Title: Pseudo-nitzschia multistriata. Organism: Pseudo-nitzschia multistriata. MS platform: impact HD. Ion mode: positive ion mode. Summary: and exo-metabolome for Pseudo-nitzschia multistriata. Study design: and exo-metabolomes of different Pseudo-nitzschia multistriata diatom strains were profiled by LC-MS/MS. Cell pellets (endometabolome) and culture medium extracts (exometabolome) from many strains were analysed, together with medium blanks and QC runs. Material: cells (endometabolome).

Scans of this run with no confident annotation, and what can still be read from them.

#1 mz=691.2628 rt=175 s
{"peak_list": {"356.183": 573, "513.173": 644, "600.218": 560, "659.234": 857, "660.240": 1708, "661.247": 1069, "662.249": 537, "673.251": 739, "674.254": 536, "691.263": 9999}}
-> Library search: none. No formula scored well. Precursor loses H2O to 673.251, CH4O to 659.234.

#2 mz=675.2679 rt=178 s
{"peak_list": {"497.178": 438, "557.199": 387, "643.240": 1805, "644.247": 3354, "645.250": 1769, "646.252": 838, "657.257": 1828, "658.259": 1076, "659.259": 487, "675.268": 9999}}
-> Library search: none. Tentative formulas, best first: C32H40FN4O11+, score 0.86; C35H39N4O10+, score 0.14. Top candidate: [M+H]+ of C32H39FN4O11. If C32H40FN4O11+: assigned ions: 657.257 C32H38FN4O10+, 643.240 C31H36FN4O10+, 497.178 C22H29N2O11+. Precursor loses H2O to 657.257, CH4O to 643.240.

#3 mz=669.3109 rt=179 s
{"peak_list": {"149.107": 239, "184.052": 904, "369.104": [251, "C13H21O12+"], "441.127": 197, "507.256": [1605, "C25H40NaO9+ (C6H10O5 lost)"], "623.267": [230, "C29H44NaO13+ (C2H6O lost)"], "643.241": 308, "644.251": 324, "657.259": 230, "669.311": [9999, "C31H50NaO14+ (precursor)"]}}
-> Ion formula probably C31H50NaO14+. A better scan would help confirm this. Confidence 0.81.

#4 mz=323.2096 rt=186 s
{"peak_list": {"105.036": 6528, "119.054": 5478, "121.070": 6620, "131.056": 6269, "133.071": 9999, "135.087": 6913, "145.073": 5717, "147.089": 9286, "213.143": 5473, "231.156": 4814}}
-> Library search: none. No formula scored well.

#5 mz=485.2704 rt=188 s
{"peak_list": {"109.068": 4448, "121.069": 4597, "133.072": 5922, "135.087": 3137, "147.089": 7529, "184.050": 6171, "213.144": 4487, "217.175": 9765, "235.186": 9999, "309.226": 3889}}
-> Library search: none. No formula scored well.

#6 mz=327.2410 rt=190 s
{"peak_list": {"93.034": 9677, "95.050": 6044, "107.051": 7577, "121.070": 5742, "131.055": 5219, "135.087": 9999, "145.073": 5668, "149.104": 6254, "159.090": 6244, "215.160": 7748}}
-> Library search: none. No formula scored well. Fragments with one fitting formula: 93.034 C6H5O+.

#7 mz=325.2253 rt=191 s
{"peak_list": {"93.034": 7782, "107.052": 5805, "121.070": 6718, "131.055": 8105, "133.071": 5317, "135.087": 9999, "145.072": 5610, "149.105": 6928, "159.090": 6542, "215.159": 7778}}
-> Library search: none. No formula scored well. Fragments with one fitting formula: 93.034 C6H5O+.

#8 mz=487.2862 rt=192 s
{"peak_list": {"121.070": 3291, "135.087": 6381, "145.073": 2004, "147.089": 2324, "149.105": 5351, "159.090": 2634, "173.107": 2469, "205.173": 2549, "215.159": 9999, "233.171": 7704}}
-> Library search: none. No formula scored well. Fragments with one fitting formula: 173.107 C11H13N2+.

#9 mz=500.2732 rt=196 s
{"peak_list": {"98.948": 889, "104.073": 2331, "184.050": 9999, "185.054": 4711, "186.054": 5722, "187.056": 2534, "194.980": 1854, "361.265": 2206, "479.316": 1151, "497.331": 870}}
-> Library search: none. No formula scored well.

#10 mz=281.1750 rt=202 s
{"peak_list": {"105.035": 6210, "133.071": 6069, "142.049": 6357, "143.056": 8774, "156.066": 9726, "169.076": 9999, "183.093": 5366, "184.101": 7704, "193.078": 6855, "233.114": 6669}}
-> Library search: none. No formula scored well.

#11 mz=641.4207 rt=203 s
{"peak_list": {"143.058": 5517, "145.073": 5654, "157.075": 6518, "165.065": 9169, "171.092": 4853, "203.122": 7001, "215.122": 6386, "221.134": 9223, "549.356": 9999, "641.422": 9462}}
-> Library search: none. No formula scored well. Fragments with one fitting formula: 171.092 C11H11N2+.

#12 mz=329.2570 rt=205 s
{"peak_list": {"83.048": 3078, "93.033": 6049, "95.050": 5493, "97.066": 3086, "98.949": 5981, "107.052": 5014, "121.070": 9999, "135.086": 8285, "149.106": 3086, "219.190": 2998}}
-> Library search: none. No formula scored well. Fragments with one fitting formula: 93.033 C6H5O+.

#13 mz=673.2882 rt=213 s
{"peak_list": {"149.068": 2450, "184.050": 5976, "404.189": 3037, "492.208": [2281, "C34H26N3O+ (C2H15NO8 lost)"], "549.211": [2435, "C31H33O9+ (C5H8N4 lost)"], "581.239": [3576, "C33H33N4O6+ (C3H8O3 lost)"], "613.265": [3774, "C34H37N4O7+ (C2H4O2 lost)"], "641.260": [9999, "C35H37N4O8+ (CH4O lost)"], "642.264": 4050, "673.288": [1498, "C36H41N4O9+ (precursor)"]}}
-> C36H41N4O9+; most likely C36H40N4O9 as [M+H]+. No structure assigned. Confidence 0.83.

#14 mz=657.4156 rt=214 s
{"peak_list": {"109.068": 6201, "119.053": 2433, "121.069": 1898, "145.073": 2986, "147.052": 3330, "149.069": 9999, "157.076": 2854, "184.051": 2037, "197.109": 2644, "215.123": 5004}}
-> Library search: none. No formula scored well. Fragments with one fitting formula: 157.076 C10H9N2+.

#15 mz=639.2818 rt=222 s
{"peak_list": {"509.251": [1792, "C28H35N3O6+•"], "537.247": [3608, "C29H35N3O7+•"], "565.242": 3774, "566.247": 1715, "569.276": [5039, "C33H37N4O5+ (C3H2O2 lost)"], "570.277": 2344, "597.269": [9999, "C34H37N4O6+ (C2H2O lost)"], "598.274": 3349, "611.285": [1658, "C35H39N4O6+ (CO lost)"], "639.281": [2159, "C36H39N4O7+ (precursor)"]}}
-> C36H39N4O7+; most likely C36H38N4O7 as [M+H]+. No structure assigned. A better scan would help confirm this. Confidence 0.72.
Possible structures for C36H38N4O7 [M+H]+ (probability): C=CC1=C(C)C(C=C2N=C(C3=c4[nH]c(=Cc5[nH]c(C=O)c(C)c5CC)c(C)c4C(=O)C3C(=O)OC)C(CCC(=O)OC)C2C)=NC1=O (0.14); C=Cc1c2[nH]c(c1CO)C=C1NC(=C3c4[nH]c(c(C)c4C(=O)C3C(=O)OC)C=c3[nH]c(c(C=O)c3CC)=C2)C(CCC(=O)OC)C1C (0.05); C=Cc1c2[nH]c(c1C)C=C1NC(=C3c4[nH]c(c(CO)c4C(=O)C3C(=O)OC)C=c3[nH]c(c(C=O)c3CC)=C2)C(CCC(=O)OC)C1C (0.03); not listed (0.78)

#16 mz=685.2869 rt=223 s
{"peak_list": {"567.263": [4379, "C35H37NO6+•"], "580.268": 6918, "595.251": [4372, "C31H37N3O9+•"], "611.253": [3903, "C36H37NO8+•"], "625.265": [7231, "C35H37N4O7+ (C2H4O2 lost)"], "626.265": 4038, "627.276": 4885, "635.247": 5942, "655.275": [9999, "C36H39N4O8+ (CH2O lost)"], "685.290": [5483, "C37H41N4O9+ (precursor)"]}}
-> C37H41N4O9+; most likely C37H40N4O9 as [M+H]+. No structure assigned. A better scan would help confirm this. Confidence 0.71.

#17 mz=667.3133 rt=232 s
{"peak_list": {"184.052": 1183, "527.199": 1166, "543.243": 1509, "587.227": [7299, "C35H31N4O5+ (C3H12O2 lost)"], "588.235": [2101, "C35H32N4O5+•"], "607.293": 3213, "608.292": 1301, "619.255": [2627, "C36H35N4O6+ (C2H8O lost)"], "637.272": 2876, "667.312": [9999, "C38H43N4O7+ (precursor)"]}}
-> Ion formula probably C38H43N4O7+. Confidence 0.55.

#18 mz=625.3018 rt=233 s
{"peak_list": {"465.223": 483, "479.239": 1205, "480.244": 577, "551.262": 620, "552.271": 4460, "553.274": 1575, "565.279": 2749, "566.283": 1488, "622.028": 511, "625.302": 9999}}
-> Ion formula probably C36H41N4O6+. A better scan would help confirm this.

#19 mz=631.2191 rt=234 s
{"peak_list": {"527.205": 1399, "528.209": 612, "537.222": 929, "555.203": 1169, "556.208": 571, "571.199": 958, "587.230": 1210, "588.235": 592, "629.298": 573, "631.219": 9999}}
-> C36H31N4O7+; most likely C36H30N4O7 as [M+H]+. No structure assigned.

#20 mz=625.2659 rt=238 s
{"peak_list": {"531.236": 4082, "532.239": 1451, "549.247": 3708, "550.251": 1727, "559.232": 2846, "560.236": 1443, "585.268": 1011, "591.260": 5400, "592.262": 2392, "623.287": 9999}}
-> Ion formula probably C35H37N4O7+. A better scan would help confirm this.

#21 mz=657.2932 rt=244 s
{"peak_list": {"510.259": [3706, "C28H36N3O6+ (C8H5NO2 lost)"], "511.265": 4436, "537.248": [8359, "C31H37O8+ (C5H4N4 lost)"], "538.253": [5146, "C29H36N3O7+ (C7H5NO lost)"], "581.275": [5336, "C34H37N4O5+ (C2H4O3 lost)"], "597.271": [7646, "C34H37N4O6+ (C2H4O2 lost)"], "598.276": 4824, "613.302": [9999, "C35H41N4O6+ (CO2 lost)"], "614.306": 4052, "625.266": [6000, "C35H37N4O7+ (CH4O lost)"]}}
-> Ion formula probably C36H41N4O8+. This ion alone may not settle the call. Confidence 0.71.

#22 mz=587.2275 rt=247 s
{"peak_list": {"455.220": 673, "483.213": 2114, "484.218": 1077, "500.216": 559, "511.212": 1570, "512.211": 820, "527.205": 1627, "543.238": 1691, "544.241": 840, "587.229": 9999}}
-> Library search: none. Tentative formulas, best first: C26H39N2O11S+, score 0.29. Precursor loses C2H4O2 to 527.205.

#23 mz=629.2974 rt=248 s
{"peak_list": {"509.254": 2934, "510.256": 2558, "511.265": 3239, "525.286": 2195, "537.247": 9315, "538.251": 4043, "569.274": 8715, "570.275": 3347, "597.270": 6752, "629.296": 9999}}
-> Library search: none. No formula scored well. Precursor loses CH4O to 597.270, C2H4O2 to 569.274.

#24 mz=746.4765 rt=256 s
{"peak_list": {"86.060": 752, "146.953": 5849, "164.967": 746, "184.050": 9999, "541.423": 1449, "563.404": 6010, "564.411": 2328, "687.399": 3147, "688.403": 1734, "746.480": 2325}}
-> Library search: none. Tentative formulas, best first: C40H70NNaO8P+, score 0.09. Fragments with one fitting formula: 86.060 C4H8NO+.

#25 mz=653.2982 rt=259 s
{"peak_list": {"465.225": [1504, "C26H31N3O5+•"], "480.247": 1620, "503.242": [1016, "C31H35O6+ (C6H6N4O lost)"], "535.267": 2207, "579.259": [9999, "C34H35N4O5+ (C3H6O2 lost)"], "580.262": 3764, "594.283": 2387, "595.287": 1033, "621.271": [1147, "C36H37N4O6+ (CH4O lost)"], "653.299": [7509, "C37H41N4O7+ (precursor)"]}}
-> C37H41N4O7+; most likely C37H40N4O7 as [M+H]+. No structure assigned. Confidence 0.78.
Possible structures for C37H40N4O7 [M+H]+ (probability): C=Cc1c2[nH]c(c1C)C=C1N=C(C(=C(O)C(=O)OC)C3=NC(=CC4=NC(=C2)C(C)=C4CC)C(C)=C3C(=O)OC)C(CCC(=O)OC)C1C (0.13); not listed (0.87)

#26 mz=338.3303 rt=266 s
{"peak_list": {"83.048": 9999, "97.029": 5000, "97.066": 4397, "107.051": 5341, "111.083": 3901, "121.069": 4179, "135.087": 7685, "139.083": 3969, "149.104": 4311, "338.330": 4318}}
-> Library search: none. No formula scored well.

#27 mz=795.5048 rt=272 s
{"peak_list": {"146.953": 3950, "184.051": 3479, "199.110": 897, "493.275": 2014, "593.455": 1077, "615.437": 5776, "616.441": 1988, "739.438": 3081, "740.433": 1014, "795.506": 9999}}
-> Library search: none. No formula scored well.

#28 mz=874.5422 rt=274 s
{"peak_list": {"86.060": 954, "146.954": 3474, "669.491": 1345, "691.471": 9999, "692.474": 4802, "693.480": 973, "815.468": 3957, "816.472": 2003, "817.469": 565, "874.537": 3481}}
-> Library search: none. No formula scored well. Precursor loses C3H9N to 815.468. Fragments with one fitting formula: 86.060 C4H8NO+.

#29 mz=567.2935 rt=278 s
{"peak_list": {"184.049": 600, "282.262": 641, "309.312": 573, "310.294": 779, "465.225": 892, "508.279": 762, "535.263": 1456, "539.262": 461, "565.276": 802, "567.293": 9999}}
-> Ion formula probably C31H44NaO8+. A better scan would help confirm this.

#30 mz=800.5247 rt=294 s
{"peak_list": {"146.954": 6044, "184.050": 9999, "593.271": 994, "595.474": [1736, "C39H63O4+"], "596.477": [963, "C33H68NNaO4P+"], "617.453": 7485, "618.459": 3432, "741.452": 3000, "742.450": 1124, "800.525": [4799, "C44H76NNaO8P+ (precursor)"]}}
-> Ion formula probably C44H76NNaO8P+. Confidence 0.71.

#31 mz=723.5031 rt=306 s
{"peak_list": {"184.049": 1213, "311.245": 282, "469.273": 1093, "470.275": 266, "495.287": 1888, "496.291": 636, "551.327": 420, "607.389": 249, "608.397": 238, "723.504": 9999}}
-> Ion formula probably C39H72NaO10+. A better scan would help confirm this.

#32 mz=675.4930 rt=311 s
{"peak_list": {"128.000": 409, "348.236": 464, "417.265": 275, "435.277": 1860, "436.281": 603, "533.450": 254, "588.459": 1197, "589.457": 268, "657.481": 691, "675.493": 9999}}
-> Ion formula C37H68N2NaO7+; adduct and structure open.

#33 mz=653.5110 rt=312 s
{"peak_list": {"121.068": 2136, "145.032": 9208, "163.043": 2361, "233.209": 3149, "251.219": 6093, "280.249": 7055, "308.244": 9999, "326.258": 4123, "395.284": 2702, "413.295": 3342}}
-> Ion formula C37H69N2O7+; adduct and structure open. This ion alone may not settle the call.

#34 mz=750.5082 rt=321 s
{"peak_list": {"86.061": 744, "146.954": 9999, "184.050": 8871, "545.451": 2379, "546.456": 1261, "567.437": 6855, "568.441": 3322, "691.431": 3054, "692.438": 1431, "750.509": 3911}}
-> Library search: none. No formula scored well. Fragments with one fitting formula: 86.061 C4H8NO+.
